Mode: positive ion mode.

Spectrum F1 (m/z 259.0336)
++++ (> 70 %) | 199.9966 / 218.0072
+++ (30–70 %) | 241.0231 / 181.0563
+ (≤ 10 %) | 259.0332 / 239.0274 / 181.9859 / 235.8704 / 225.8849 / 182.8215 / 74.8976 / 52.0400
Neutral losses: H2O to 241.0231. Ranked ion formulas (unconfirmed): C13H8FN2OS+ (60% of fragment height). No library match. Observed at 235 s.

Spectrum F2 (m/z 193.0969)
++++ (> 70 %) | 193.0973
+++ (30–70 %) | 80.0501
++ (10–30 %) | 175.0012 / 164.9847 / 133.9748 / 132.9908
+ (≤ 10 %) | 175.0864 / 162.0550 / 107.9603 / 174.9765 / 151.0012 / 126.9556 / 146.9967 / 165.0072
C10H13N2O2+; most likely C10H12N2O2 as [M+H]+. No structure assigned. Observed at 234 s.

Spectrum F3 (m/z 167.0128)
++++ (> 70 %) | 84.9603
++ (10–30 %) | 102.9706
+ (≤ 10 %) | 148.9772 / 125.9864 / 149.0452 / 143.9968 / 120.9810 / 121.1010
Reads as inorganic or metal-containing ion. This scan alone may not settle the call. Estimated probability 0.78. Observed at 236 s.

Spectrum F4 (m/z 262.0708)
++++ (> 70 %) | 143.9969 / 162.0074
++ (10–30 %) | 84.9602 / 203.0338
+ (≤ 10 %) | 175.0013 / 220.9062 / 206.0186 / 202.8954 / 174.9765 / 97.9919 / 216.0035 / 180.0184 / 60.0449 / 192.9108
Likely calcium adduct ion: CaC7H16N3O5+. Estimated probability 0.53. Observed at 234 s.

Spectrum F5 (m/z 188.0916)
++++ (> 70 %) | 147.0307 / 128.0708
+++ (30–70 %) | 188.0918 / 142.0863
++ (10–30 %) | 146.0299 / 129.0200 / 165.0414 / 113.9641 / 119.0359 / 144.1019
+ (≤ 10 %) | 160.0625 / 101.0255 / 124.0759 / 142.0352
C8H14NO4+; most likely C8H13NO4 as [M+H]+. No structure assigned. Observed at 235 s.

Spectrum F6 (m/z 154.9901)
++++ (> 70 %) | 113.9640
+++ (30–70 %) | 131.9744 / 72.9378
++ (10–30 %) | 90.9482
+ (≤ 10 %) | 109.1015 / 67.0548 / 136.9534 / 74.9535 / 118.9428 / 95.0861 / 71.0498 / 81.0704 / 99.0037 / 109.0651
Reads as inorganic or metal-containing ion. Estimated probability 0.80. Observed at 236 s.

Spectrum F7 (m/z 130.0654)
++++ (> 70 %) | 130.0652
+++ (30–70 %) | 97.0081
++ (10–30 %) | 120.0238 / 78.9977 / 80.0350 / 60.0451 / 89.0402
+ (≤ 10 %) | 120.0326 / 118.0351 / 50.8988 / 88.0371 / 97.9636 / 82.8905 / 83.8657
Best ion formula, uncertain: C9H8N+. Possibly formed in the source. Much of the strong signal is not assigned to this ion. Observed at 233 s.

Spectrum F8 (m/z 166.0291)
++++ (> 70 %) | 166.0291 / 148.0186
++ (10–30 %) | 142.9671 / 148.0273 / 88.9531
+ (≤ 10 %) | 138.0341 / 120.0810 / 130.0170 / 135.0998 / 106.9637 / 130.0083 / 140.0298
Neutral losses: H2O to 148.0186. Formula: undetermined. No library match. Observed at 233 s.

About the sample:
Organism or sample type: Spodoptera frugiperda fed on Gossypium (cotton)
Mass spectrometer: Q Exactive
Preparation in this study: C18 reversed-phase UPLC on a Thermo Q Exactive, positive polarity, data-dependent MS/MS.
Material: larval faeces
Method: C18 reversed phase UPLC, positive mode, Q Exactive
Dataset: Massive Cotton pos gutcontent faeces
